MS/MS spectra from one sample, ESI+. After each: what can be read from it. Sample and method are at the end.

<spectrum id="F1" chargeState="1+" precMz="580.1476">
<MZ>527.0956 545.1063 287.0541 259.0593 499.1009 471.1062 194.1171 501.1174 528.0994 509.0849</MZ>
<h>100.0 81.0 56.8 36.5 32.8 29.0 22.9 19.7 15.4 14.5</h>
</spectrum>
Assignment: No confident match or formula. It comes off at 5.6 min.

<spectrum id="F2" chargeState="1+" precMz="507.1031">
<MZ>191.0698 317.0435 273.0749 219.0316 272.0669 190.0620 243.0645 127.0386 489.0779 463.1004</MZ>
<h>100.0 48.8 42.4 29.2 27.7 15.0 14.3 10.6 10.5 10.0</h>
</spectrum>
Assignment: Candidate ion formulas, none certain: C26H23N2O5S2+ (85% of fragment height). Fragments with one fitting formula: 127.0386 C6H7O3+. It comes off at 4.6 min.

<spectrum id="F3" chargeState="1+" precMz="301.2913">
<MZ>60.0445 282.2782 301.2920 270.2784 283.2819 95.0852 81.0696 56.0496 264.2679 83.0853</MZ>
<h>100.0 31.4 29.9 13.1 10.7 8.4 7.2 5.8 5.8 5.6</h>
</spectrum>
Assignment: Fragments with one fitting formula: 95.0852 C7H11+, 83.0853 C6H11+, 81.0696 C6H9+, 60.0445 C2H6NO+, 56.0496 C3H6N+. It comes off at 5.9 min.

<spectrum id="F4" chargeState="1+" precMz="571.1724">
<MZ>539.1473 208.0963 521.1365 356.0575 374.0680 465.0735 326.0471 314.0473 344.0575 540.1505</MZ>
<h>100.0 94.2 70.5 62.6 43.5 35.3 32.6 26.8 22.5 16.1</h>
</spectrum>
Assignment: Neutral losses: CH4O to 539.1473. It comes off at 8.7 min.

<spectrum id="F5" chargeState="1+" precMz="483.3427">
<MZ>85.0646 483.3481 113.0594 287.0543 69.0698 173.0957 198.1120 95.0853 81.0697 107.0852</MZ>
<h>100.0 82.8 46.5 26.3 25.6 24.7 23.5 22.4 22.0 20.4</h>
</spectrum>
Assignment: Candidate ion formulas, none certain: C29H48NaO4+ (89% of fragment height); C26H47N2O6+ (91% of fragment height). Fragments with one fitting formula: 113.0594 C6H9O2+, 107.0852 C8H11+, 95.0853 C7H11+, 85.0646 C5H9O+, 81.0697 C6H9+, 69.0698 C5H9+. It comes off at 8.6 min.

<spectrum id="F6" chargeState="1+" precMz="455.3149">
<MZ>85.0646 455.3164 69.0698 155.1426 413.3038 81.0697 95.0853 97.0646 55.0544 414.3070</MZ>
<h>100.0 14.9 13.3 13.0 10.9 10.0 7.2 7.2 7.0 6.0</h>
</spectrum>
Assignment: Candidate ion formulas, none certain: C29H43O4+ (96% of fragment height). If C29H43O4+: fragment formulas: 413.3038 C27H41O3+, 155.1426 C10H19O+, 97.0646 C6H9O+, 95.0853 C7H11+, 85.0646 C5H9O+, 81.0697 C6H9+, 69.0698 C5H9+, 55.0544 C4H7+. Neutral losses: C2H2O to 413.3038. It comes off at 8.3 min.

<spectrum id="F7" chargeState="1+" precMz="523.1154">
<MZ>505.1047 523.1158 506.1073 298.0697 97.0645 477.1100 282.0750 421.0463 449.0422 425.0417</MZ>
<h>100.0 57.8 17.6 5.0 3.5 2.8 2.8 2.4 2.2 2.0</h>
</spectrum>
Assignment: Candidate ion formulas, none certain: C26H23N2O8S+ (83% of fragment height). If C26H23N2O8S+: fragments: 505.1047 C26H21N2O7S+, 298.0697 C16H12NO5+. Neutral losses: H2O to 505.1047. It comes off at 5.4 min.

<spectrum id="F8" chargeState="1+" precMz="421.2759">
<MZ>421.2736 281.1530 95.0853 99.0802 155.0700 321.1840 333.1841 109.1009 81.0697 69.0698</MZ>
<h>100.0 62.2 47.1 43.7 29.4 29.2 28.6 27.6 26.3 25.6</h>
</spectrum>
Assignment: Fragments with one fitting formula: 155.0700 C8H11O3+, 109.1009 C8H13+, 99.0802 C6H11O+, 95.0853 C7H11+, 81.0697 C6H9+, 69.0698 C5H9+. It comes off at 6.0 min.

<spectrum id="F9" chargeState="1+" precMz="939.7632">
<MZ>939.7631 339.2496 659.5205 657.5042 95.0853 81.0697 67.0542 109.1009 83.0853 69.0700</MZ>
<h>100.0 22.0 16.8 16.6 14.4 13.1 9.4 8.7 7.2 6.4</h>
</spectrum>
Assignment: Tentative composition C57H104NaO8+. It comes off at 11.9 min.
Annotated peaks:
- 67.0542 C5H7+
- 69.0700 C5H9+
- 81.0697 C6H9+
- 83.0853 C6H11+
- 95.0853 C7H11+
- 109.1009 C8H13+
- 339.2496 C18H36NaO4+
- 657.5042 C39H70NaO6+
- 939.7631 C57H104NaO8+ precursor

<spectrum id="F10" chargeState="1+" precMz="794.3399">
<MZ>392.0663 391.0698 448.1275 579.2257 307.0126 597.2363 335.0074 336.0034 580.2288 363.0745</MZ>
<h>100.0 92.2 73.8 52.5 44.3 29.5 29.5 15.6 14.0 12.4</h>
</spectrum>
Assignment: Unknown. It comes off at 5.2 min.

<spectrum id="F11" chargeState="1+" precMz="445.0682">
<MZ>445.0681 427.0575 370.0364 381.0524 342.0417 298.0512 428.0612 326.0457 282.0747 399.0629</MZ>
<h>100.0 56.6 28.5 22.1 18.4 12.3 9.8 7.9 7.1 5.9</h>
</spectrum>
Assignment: Tentative composition C20H17N2O8S+. Estimated probability 0.59. It comes off at 9.2 min.
Annotated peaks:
- 282.0747 C16H12NO4+ (C4H5NO4S lost)
- 326.0457 C14H14O7S+•
- 342.0417 C17H12NO5S+ (C3H5NO3 lost)
- 370.0364 C18H12NO6S+ (C2H5NO2 lost)
- 381.0524 C19H13N2O5S+ (CH2O2 + H2O lost)
- 399.0629 C19H15N2O6S+ (CH2O2 lost)
- 427.0575 C20H15N2O7S+ (H2O lost)
- 445.0681 C20H17N2O8S+ precursor

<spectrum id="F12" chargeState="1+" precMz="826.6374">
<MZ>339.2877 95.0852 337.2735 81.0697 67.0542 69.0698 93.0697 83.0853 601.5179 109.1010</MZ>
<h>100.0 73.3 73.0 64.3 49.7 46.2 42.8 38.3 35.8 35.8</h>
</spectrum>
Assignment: Fragments with one fitting formula: 109.1010 C8H13+, 95.0852 C7H11+, 93.0697 C7H9+, 83.0853 C6H11+, 81.0697 C6H9+, 69.0698 C5H9+, 67.0542 C5H7+. It comes off at 10.7 min.

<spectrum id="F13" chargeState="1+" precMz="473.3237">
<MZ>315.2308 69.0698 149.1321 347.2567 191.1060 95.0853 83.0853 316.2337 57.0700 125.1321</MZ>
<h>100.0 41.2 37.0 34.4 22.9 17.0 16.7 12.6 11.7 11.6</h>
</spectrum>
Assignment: Ion C29H45O5+, likely [M+H]+ of C29H44O5; structure open. Estimated probability 0.76. It comes off at 8.7 min.
Annotated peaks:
- 57.0700 C4H9+
- 69.0698 C5H9+
- 83.0853 C6H11+
- 95.0853 C7H11+
- 125.1321 C9H17+
- 149.1321 C11H17+
- 191.1060 C12H15O2+
- 315.2308 C21H31O2+ (C8H14O3 lost)
- 347.2567 C22H35O3+ (C7H10O2 lost)

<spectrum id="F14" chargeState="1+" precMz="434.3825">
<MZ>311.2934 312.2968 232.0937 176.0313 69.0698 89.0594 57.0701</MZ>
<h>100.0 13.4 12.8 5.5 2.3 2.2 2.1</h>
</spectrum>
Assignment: The ion is C24H52NO5+. Much of the strong signal is not assigned to this ion. It comes off at 9.1 min.

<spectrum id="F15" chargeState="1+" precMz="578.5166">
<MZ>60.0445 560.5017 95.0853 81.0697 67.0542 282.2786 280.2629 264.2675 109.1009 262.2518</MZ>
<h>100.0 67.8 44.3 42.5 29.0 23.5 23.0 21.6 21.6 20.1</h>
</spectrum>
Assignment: Fragments with one fitting formula: 109.1009 C8H13+, 95.0853 C7H11+, 81.0697 C6H9+, 67.0542 C5H7+, 60.0445 C2H6NO+. It comes off at 9.8 min.

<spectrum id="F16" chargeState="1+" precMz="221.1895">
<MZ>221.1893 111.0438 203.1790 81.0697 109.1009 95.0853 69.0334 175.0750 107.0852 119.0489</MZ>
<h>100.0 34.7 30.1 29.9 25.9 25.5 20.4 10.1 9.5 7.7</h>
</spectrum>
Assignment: The ion is C15H25O+. Estimated probability 1.00. It comes off at 6.7 min.
Annotated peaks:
- 69.0334 C4H5O+ (C11H20 lost)
- 81.0697 C6H9+ (C9H16O lost)
- 95.0853 C7H11+ (C8H14O lost)
- 107.0852 C8H11+ (C7H14O lost)
- 109.1009 C8H13+ (C7H12O lost)
- 203.1790 C15H23+ (H2O lost)
- 221.1893 C15H25O+ precursor
Structure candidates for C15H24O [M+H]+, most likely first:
- b-Caryophyllene oxide, C=C1CCC2OC2(C)CCC2C1CC2(C)C: 30%
- other: 70%

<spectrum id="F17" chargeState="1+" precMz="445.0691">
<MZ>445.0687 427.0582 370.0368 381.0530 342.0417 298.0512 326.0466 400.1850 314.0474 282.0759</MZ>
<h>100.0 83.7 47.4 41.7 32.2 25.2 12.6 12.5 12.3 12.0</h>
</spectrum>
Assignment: Tentative composition C20H17N2O8S+. Estimated probability 0.59. It comes off at 12.0 min.
Annotated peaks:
- 282.0759 C16H12NO4+ (C4H5NO4S lost)
- 314.0474 C16H12NO4S+ (C4H5NO4 lost)
- 326.0466 C17H12NO4S+ (C3H5NO4 lost)
- 342.0417 C17H12NO5S+ (C3H5NO3 lost)
- 370.0368 C18H12NO6S+ (C2H5NO2 lost)
- 381.0530 C19H13N2O5S+ (CH2O2 + H2O lost)
- 427.0582 C20H15N2O7S+ (H2O lost)
- 445.0687 C20H17N2O8S+ precursor

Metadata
Organism or sample type: Alternaria
MS platform: Q Exactive
Sample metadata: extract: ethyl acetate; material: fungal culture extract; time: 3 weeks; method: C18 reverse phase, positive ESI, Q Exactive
Dataset: Chemical and Genetic Fungal Diversity
Keywords: LCMS, ALTERNARIA
Accession: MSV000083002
